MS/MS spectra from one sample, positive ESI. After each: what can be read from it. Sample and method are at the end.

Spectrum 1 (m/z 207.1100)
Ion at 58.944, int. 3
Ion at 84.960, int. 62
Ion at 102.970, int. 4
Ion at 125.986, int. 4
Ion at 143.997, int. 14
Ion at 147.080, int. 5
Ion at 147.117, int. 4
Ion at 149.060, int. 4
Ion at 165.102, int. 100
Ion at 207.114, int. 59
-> Ion C11H15N2O2+, likely [M+H]+ of C11H14N2O2; structure open. Confidence 0.86. RT 2.9 min.
Fragment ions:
207.114 precursor
165.102 C9H13N2O+ (loss of C2H2O)
149.060 C9H9O2+ (loss of C2H6N2)
147.080 C10H11O+ (loss of CH4N2O)

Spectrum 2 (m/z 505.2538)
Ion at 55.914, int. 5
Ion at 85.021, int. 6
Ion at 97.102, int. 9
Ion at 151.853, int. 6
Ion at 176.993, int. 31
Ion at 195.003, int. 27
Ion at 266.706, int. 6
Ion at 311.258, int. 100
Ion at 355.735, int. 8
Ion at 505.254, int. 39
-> Likely the lipid LPG 16:1 (C22H43O9P, [M+Na]+). Confidence 0.89. RT 6.3 min.
Fragment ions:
505.254 precursor
311.258 C19H35O3+ (loss of C3H8NaO6P)
195.003 C3H9NaO6P+
176.993 C3H7NaO5P+
97.102 C7H13+

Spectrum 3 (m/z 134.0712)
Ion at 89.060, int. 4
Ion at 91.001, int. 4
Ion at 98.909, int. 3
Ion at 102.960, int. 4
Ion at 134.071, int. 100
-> Best ion formula, uncertain: C7H8N3+. RT 8.2 min.

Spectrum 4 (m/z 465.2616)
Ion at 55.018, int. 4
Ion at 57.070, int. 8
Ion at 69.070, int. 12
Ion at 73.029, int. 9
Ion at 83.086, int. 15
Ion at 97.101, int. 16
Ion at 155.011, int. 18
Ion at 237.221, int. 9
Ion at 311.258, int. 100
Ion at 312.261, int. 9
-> Tentatively the lipid LPG 16:1 (C22H43O9P, [M+H-H2O]+). Confidence 0.59. RT 6.3 min.
Fragment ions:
311.258 C19H35O3+ (loss of C3H7O5P)
237.221 C16H29O+
155.011 C3H8O5P+
97.101 C7H13+
83.086 C6H11+
73.029 C3H5O2+
69.070 C5H9+
57.070 C4H9+
55.018 C3H3O+

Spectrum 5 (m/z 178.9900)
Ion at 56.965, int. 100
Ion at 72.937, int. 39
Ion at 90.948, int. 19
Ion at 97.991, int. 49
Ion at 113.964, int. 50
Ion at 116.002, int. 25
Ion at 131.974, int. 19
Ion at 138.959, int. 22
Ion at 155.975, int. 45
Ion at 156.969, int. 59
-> Likely inorganic or metal-containing ion. Confidence 0.80. RT 12.1 min.

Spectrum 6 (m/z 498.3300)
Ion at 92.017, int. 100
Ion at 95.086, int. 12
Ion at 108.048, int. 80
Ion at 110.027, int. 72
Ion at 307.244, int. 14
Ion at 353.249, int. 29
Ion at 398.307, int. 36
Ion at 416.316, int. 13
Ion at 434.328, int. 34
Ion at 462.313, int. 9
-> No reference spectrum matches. No confident formula. Small ions: 95.086 C7H11+. RT 3.9 min.

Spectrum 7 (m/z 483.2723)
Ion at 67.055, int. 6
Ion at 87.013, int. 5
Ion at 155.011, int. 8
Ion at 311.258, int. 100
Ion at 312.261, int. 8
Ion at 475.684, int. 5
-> Tentatively the lipid LPG 16:1 (C22H43O9P, [M+H]+). Confidence 0.51. RT 6.3 min.
Fragment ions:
311.258 C19H35O3+ (loss of C3H9O6P)
155.011 C3H8O5P+
67.055 C5H7+

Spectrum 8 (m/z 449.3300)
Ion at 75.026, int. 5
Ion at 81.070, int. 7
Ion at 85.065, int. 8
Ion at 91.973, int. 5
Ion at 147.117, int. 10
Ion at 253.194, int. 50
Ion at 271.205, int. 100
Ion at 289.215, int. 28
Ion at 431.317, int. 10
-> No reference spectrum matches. No confident formula. Small ions: 147.117 C11H15+, 85.065 C5H9O+, 81.070 C6H9+. RT 5.2 min.

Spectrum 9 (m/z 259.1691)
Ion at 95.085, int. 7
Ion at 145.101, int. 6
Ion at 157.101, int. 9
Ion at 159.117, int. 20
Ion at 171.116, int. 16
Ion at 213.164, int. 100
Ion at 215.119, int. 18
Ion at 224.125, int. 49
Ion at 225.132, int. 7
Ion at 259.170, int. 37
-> Best ion formula, uncertain: C17H23O2+. Confidence 0.61. RT 5.4 min.
Possible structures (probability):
C=C1CCC2C(OC(=O)C23CC3C)C2C(=C)CCC12 as [M+H]+, p=0.08
C=C1C(O)CCC2(C)CC3OC(=O)C4(CC4C)C3CC12 as [M+H-H2O]+, p=0.06
C=C1CCCC2(C)CC3OC(=O)C4(CC4C)C3CC12O as [M+H-H2O]+, p=0.04
not listed, p=0.82
Fragment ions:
259.170 precursor
213.164 C16H21+ (loss of CH2O2)
171.116 C13H15+ (loss of C4H8O2)
159.117 C12H15+ (loss of C5H8O2)
157.101 C12H13+ (loss of C5H10O2)
145.101 C11H13+ (loss of C6H10O2)
95.085 C7H11+ (loss of C10H12O2)

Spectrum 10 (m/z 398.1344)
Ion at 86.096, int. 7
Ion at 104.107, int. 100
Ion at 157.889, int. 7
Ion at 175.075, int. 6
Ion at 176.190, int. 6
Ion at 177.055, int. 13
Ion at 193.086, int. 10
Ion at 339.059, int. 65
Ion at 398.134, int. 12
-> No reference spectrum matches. No confident formula. Small ions: 104.107 C5H14NO+, 86.096 C5H12N+. Often a marker: 104.107 (choline); isomers are possible. RT 2.1 min.

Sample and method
Species: Rattus
Instrument: Q Exactive
Preparation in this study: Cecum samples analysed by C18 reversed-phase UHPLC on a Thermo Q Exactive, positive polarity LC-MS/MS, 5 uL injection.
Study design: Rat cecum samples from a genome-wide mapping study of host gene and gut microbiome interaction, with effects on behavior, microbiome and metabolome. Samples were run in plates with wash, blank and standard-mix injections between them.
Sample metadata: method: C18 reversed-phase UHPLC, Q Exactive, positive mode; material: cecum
Dataset: SEED - Rat Cecum
Tags: SEED, CMI, rat, cecum
